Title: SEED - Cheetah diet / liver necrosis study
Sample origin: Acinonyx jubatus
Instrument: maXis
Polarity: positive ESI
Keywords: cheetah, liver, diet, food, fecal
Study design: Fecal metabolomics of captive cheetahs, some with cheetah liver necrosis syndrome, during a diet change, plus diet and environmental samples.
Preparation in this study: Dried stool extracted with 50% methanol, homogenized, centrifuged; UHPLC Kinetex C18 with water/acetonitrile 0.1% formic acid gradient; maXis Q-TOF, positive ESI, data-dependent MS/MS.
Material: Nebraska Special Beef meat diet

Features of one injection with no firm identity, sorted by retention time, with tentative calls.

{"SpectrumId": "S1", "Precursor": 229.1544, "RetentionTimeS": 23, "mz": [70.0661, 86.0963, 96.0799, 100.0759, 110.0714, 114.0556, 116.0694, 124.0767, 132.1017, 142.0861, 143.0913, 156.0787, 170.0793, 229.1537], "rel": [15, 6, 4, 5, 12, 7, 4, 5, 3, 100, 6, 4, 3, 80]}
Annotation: [M]+ of C11H21N2O3; best candidate, uncertain: Tmap, CC(C(=O)N1CCCC1C(=O)[O-])[N+](C)(C)C.
Ranked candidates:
- Tmap, CC(C(=O)N1CCCC1C(=O)[O-])[N+](C)(C)C as [M]+ 0.66
- C[N+](C)(C)CCC(=O)N1CCCC1C(=O)O as [M]+ (in silico) 0.03
- not listed 0.31
Peak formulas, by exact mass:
- m/z 86.0963 C5H12N+
- m/z 96.0799 C6H10N+
- m/z 100.0759 C5H10NO+
- m/z 114.0556 C5H8NO2+
- m/z 142.0861 C7H12NO2+ (loss of C4H9NO)
- m/z 229.1537 precursor

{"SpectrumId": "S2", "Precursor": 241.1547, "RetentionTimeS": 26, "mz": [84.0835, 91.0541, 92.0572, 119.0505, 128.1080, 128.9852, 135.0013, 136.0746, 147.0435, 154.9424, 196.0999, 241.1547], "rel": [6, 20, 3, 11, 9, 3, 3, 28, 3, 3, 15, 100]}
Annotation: Ion formula C12H21N2O3+; adduct and structure open. This scan alone may not settle the call.

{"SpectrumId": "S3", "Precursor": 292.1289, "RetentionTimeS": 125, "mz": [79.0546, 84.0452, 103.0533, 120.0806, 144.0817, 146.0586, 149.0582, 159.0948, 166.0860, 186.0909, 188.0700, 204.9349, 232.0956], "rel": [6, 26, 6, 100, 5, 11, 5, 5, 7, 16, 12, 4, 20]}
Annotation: Best ion formula, uncertain: C14H18N3O4+. This scan alone may not settle the call.
Ranked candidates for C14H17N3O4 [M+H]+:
- NC(CO)C(=O)NC(Cc1c[nH]c2ccccc12)C(=O)O 0.35
- not listed 0.65
Peak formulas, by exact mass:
- m/z 79.0546 C6H7+
- m/z 84.0452 C4H6NO+
- m/z 103.0533 C8H7+
- m/z 120.0806 C8H10N+
- m/z 166.0860 C9H12NO2+
- m/z 186.0909 C12H12NO+
- m/z 188.0700 C11H10NO2+

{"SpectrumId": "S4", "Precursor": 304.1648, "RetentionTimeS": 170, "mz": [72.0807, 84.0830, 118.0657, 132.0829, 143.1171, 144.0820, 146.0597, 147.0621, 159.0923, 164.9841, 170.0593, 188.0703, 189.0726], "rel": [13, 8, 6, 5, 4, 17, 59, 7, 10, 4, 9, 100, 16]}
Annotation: Tentatively Val-trp, CC(C)C(N)C(=O)NC(Cc1c[nH]c2ccccc12)C(=O)O or a related isomer (C16H21N3O3, [M+H]+). Class: Carboxylic acids and derivatives.
Ranked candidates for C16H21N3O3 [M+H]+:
- Val-trp, CC(C)C(N)C(=O)NC(Cc1c[nH]c2ccccc12)C(=O)O 0.62
- 2-(2-aminopentanoylamino)-3-(1H-indol-3-yl)propanoic acid, CCCC(N)C(=O)NC(Cc1c[nH]c2ccccc12)C(=O)O 0.07
- tryptophylvaline, CC(C)C(NC(=O)C(N)Cc1c[nH]c2ccccc12)C(=O)O 0.04
- not listed 0.27
Peak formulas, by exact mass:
- m/z 72.0807 C4H10N+
- m/z 118.0657 C8H8N+
- m/z 146.0597 C9H8NO+
- m/z 159.0923 C10H11N2+
- m/z 170.0593 C11H8NO+
- m/z 188.0703 C11H10NO2+

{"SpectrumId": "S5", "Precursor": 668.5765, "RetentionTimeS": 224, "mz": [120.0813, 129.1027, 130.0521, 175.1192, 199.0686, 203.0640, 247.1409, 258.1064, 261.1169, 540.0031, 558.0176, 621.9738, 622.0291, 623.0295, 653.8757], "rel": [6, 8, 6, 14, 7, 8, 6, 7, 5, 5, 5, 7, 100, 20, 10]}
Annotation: Low-mass fragments fit 129.1027 C6H13N2O+, 120.0813 C8H10N+. No formula scored well. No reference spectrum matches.

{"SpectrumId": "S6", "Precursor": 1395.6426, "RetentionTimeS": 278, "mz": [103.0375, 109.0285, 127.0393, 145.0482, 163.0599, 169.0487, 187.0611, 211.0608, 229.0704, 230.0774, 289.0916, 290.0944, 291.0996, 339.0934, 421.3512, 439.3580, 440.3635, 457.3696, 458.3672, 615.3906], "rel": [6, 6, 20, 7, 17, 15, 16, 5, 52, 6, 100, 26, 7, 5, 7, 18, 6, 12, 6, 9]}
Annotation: Low-mass fragments fit 127.0393 C6H7O3+, 109.0285 C6H5O2+. No formula scored well. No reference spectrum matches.

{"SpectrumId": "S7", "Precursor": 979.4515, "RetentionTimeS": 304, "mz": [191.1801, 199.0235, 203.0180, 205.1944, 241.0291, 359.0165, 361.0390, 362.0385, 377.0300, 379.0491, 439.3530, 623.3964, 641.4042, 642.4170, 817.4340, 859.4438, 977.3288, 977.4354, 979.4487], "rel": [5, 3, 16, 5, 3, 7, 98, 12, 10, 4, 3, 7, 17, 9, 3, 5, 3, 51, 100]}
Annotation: [M+Na]+ of C47H72O20; probably Betavulgaroside III, CC1(C)CCC2(C(=O)OC3OC(CO)C(O)C(O)C3O)CCC3(C)C(=CCC4C5(C)CCC(OC6OC(C(=O)O)C(O)C(OC(OCC(=O)O)C(O)C(=O)O)C6O)C(C)(C)C5CCC43C)C2C1 or a near isomer.
Ranked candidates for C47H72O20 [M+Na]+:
- Betavulgaroside III, CC1(C)CCC2(C(=O)OC3OC(CO)C(O)C(O)C3O)CCC3(C)C(=CCC4C5(C)CCC(OC6OC(C(=O)O)C(O)C(OC(OCC(=O)O)C(O)C(=O)O)C6O)C(C)(C)C5CCC43C)C2C1 0.76
- not listed 0.24
Peak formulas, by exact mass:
- m/z 191.1801 C14H23+
- m/z 203.0180 C7H7O7+
- m/z 205.1944 C15H25+
- m/z 979.4487 precursor

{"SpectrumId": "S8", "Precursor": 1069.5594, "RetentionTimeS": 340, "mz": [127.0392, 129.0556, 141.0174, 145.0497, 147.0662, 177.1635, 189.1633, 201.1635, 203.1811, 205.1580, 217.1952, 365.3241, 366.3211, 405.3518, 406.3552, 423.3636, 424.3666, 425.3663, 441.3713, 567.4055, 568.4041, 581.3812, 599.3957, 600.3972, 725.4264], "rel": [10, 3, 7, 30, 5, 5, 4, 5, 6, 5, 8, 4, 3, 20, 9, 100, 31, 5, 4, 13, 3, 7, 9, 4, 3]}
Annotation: [M+H]+ of C54H84O21; probably Soyasaponin bg, CC1=C(O)C(=O)CC(OC2CC(C)(C)CC3C4=CCC5C6(C)CCC(OC7OC(C(=O)O)C(O)C(O)C7OC7OC(CO)C(O)C(O)C7OC7OC(C)C(O)C(O)C7O)C(C)(CO)C6CCC5(C)C4(C)CCC23C)O1 or a near isomer.
Ranked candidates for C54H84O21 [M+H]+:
- Soyasaponin bg, CC1=C(O)C(=O)CC(OC2CC(C)(C)CC3C4=CCC5C6(C)CCC(OC7OC(C(=O)O)C(O)C(O)C7OC7OC(CO)C(O)C(O)C7OC7OC(C)C(O)C(O)C7O)C(C)(CO)C6CCC5(C)C4(C)CCC23C)O1 0.71
- not listed 0.29
Peak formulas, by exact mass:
- m/z 127.0392 C6H7O3+
- m/z 141.0174 C6H5O4+
- m/z 145.0497 C6H9O4+
- m/z 177.1635 C13H21+
- m/z 201.1635 C15H21+
- m/z 205.1580 C14H21O+
- m/z 217.1952 C16H25+
- m/z 405.3518 C30H45+
- m/z 423.3636 C30H47O+
- m/z 599.3957 C36H55O7+

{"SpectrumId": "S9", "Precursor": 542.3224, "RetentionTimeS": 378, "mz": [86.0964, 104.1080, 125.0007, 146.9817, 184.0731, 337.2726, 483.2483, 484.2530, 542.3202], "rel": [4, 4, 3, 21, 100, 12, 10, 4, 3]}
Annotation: Best ion formula, uncertain: C26H50NNaO7P+. Class: Glycerophospholipids.
Peak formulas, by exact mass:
- m/z 146.9817 C2H5NaO4P+
- m/z 483.2483 C23H41NaO7P+ (loss of C3H9N)
- m/z 542.3202 precursor

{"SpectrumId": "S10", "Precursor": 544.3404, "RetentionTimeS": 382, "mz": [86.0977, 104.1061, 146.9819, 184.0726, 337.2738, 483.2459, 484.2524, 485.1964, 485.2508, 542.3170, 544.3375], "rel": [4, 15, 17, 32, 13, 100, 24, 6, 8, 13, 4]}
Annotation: Ion formula C28H51NO7P+; adduct and structure open. This scan alone may not settle the call. Some main peaks are unassigned, so the spectrum may be mixed.

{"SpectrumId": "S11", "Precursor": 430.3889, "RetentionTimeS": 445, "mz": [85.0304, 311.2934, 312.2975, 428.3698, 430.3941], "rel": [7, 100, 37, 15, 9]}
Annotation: Tentatively bis(2-hydroxyethyl)-methyl-(2-octadecanoyloxyethyl)azanium, CCCCCCCCCCCCCCCCCC(=O)OCC[N+](C)(CCO)CCO or a related isomer (C25H52NO4, [M]+).
Ranked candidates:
- bis(2-hydroxyethyl)-methyl-(2-octadecanoyloxyethyl)azanium, CCCCCCCCCCCCCCCCCC(=O)OCC[N+](C)(CCO)CCO as [M]+ 0.61
- 2-(2-prop-2-enoxyethoxy)ethyl octadecanoate, C=CCOCCOCCOC(=O)CCCCCCCCCCCCCCCCC as [M+NH4]+ 0.04
- 2-[2-[2-(methylamino)ethoxy]ethoxy]ethyl octadecanoate, CCCCCCCCCCCCCCCCCC(=O)OCCOCCOCCNC as [M+H]+ 0.03
- not listed 0.32
Peak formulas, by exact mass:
- m/z 311.2934 C20H39O2+

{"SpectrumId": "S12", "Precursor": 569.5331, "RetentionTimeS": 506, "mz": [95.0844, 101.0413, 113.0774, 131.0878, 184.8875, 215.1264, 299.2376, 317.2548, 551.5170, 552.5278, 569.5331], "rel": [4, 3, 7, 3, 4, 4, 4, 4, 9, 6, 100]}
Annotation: Reads as inorganic or metal-containing ion. This scan alone may not settle the call.

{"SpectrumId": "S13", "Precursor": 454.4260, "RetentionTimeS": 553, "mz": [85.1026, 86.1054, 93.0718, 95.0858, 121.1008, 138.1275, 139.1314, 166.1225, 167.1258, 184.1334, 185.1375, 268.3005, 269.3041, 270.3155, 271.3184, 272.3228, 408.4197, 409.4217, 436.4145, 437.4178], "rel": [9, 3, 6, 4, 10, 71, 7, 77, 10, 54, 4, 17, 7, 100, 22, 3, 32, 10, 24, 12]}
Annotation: Tentatively 10-(octadecylamino)-10-oxodecanoic acid, CCCCCCCCCCCCCCCCCCNC(=O)CCCCCCCCC(=O)O or a related isomer (C28H55NO3, [M+H]+). Class: Fatty Acyls.
Ranked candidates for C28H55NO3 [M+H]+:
- 10-(octadecylamino)-10-oxodecanoic acid, CCCCCCCCCCCCCCCCCCNC(=O)CCCCCCCCC(=O)O 0.69
- not listed 0.31
Peak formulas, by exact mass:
- m/z 95.0858 C7H11+
- m/z 121.1008 C9H13+
- m/z 138.1275 C9H16N+
- m/z 166.1225 C10H16NO+
- m/z 184.1334 C10H18NO2+
- m/z 268.3005 C18H38N+
- m/z 270.3155 C18H40N+
- m/z 408.4197 C27H54NO+ (loss of CH2O2)
- m/z 436.4145 C28H54NO2+ (loss of H2O)

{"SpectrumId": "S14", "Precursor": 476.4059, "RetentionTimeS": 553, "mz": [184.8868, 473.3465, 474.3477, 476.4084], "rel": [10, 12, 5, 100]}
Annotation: Ion formula C28H55NNaO3+; adduct and structure open. Another ion of the same compound would help confirm this.

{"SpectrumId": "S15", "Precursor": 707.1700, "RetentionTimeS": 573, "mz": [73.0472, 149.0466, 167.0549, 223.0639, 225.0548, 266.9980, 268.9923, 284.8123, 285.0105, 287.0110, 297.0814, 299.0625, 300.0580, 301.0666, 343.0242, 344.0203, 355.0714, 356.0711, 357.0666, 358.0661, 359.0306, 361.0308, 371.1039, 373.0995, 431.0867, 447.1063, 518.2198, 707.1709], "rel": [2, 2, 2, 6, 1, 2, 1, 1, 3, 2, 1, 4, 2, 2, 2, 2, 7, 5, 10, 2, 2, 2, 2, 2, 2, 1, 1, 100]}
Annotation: Reads as siloxane background ion. This scan alone may not settle the call.

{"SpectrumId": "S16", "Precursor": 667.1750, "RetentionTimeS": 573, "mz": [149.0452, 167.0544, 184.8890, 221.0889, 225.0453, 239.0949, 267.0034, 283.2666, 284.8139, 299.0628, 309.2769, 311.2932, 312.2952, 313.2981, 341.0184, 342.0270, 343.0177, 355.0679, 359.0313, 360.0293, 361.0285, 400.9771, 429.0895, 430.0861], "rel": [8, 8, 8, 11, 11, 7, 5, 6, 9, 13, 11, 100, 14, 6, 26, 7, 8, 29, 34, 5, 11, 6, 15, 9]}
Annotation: Reads as siloxane background ion.

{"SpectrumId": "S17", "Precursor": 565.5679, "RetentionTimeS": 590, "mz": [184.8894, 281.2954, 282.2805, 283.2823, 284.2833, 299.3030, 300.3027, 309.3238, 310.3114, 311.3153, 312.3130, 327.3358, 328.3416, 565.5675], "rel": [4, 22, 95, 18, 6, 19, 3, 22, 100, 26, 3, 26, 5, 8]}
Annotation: Best ion formula, uncertain: C36H73N2O2+. The call may need more than this one scan.

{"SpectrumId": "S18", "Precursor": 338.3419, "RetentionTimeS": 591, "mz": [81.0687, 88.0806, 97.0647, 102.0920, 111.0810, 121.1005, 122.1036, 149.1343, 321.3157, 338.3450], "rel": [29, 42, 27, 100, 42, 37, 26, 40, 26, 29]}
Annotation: Likely formula C22H43NO ([M+H]+, ion C22H44NO+).
Peak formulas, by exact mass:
- m/z 97.0647 C6H9O+
- m/z 102.0920 C5H12NO+
- m/z 111.0810 C7H11O+
- m/z 121.1005 C9H13+
- m/z 321.3157 C22H41O+ (loss of NH3)
- m/z 338.3450 precursor

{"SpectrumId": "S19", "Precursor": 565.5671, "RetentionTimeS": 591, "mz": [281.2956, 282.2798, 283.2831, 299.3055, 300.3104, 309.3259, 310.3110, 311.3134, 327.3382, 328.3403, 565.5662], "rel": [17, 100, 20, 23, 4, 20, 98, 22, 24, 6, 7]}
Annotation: [M+H]+ of C36H72N2O2; probably N-[2-(hexadecanoylamino)ethyl]octadecanamide, CCCCCCCCCCCCCCCCCC(=O)NCCNC(=O)CCCCCCCCCCCCCCC or a near isomer.
Ranked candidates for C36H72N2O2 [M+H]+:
- N-[2-(hexadecanoylamino)ethyl]octadecanamide, CCCCCCCCCCCCCCCCCC(=O)NCCNC(=O)CCCCCCCCCCCCCCC 0.73
- not listed 0.27
Peak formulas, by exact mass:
- m/z 281.2956 C18H37N2+
- m/z 282.2798 C18H36NO+
- m/z 299.3055 C18H39N2O+
- m/z 309.3259 C20H41N2+
- m/z 310.3110 C20H40NO+
- m/z 327.3382 C20H43N2O+
- m/z 565.5662 precursor
